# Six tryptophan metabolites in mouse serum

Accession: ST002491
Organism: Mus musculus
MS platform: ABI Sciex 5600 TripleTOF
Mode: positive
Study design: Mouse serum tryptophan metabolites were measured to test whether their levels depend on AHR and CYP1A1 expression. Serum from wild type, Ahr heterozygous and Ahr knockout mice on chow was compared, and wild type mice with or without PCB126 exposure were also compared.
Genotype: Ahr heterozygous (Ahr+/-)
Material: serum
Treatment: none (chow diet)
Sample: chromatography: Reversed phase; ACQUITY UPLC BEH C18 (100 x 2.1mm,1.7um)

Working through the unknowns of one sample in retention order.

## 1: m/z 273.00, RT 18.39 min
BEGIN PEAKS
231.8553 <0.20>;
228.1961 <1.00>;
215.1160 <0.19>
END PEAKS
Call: Likely inorganic or metal-containing ion. A better scan would help confirm this. (p = 0.78)

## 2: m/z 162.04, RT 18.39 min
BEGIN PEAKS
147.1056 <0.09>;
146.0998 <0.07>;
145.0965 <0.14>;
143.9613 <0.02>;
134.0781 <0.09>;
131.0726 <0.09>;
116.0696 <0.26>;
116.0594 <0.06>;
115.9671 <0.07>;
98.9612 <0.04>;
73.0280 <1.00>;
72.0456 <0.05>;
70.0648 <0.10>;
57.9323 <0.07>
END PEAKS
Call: Low-mass fragments fit 73.0280 C3H5O2+.

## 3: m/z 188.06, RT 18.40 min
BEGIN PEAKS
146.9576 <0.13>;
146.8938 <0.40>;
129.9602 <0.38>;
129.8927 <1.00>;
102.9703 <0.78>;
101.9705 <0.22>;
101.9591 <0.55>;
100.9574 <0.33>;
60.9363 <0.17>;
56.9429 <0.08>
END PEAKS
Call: Likely inorganic or metal-containing ion. (p = 0.80)

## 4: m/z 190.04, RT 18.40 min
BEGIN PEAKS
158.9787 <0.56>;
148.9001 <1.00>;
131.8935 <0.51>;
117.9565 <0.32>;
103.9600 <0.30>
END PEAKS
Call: Likely inorganic or metal-containing ion. A better scan would help confirm this. (p = 0.78)

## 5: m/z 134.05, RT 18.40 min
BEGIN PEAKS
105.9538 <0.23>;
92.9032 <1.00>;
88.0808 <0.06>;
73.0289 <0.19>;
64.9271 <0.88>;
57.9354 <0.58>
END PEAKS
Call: Likely inorganic or metal-containing ion. (p = 0.80)

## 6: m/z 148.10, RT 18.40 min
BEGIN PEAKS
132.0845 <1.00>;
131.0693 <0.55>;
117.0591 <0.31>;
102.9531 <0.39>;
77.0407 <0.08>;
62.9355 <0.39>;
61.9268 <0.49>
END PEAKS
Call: Likely inorganic or metal-containing ion. A better scan would help confirm this. (p = 0.78)

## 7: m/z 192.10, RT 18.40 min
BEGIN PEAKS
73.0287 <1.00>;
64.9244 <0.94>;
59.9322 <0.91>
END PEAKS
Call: Likely inorganic or metal-containing ion. A better scan would help confirm this. (p = 0.78)

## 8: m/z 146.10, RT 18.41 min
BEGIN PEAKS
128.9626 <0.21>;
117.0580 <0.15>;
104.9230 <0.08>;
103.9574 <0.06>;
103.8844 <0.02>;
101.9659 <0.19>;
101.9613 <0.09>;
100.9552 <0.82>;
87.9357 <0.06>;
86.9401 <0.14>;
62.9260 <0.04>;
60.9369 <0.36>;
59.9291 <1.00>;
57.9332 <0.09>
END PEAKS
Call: Likely inorganic or metal-containing ion. (p = 0.80)

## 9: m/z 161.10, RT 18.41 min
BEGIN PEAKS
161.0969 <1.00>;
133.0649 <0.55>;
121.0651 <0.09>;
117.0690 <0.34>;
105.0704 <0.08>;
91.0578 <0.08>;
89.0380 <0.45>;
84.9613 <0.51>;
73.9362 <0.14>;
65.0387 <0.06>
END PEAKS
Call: No annotation.

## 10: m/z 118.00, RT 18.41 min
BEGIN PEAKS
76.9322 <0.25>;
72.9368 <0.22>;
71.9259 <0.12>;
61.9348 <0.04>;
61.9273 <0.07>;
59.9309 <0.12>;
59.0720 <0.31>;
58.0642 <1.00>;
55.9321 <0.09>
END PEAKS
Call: Likely inorganic or metal-containing ion. A better scan would help confirm this. (p = 0.78)

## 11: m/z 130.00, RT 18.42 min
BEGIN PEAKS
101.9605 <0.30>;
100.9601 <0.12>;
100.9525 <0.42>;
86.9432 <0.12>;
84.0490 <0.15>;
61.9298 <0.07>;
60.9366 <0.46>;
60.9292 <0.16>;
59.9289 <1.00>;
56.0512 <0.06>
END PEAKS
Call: Likely inorganic or metal-containing ion. (p = 0.80)

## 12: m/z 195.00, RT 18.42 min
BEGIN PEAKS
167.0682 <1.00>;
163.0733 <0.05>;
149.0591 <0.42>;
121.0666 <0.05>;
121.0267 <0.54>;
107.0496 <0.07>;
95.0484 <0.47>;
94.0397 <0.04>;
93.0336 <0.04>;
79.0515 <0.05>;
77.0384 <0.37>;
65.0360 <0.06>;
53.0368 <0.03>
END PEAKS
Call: Unknown.

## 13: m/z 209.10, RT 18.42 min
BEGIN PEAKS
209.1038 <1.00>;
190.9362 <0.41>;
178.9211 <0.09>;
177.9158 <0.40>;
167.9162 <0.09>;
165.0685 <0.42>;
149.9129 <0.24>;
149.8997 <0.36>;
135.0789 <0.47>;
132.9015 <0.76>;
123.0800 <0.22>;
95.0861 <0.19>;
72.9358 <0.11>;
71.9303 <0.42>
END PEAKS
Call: Likely inorganic or metal-containing ion. A better scan would help confirm this. (p = 0.78)

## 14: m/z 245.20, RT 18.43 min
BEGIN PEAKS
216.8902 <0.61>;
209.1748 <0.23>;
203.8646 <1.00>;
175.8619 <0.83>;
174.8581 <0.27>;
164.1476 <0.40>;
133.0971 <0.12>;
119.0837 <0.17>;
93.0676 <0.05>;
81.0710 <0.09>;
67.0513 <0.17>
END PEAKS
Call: Likely inorganic or metal-containing ion. (p = 0.80)

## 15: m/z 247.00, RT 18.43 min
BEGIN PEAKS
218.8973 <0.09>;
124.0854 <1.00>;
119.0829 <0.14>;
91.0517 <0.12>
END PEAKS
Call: Likely inorganic or metal-containing ion. A better scan would help confirm this. (p = 0.78)
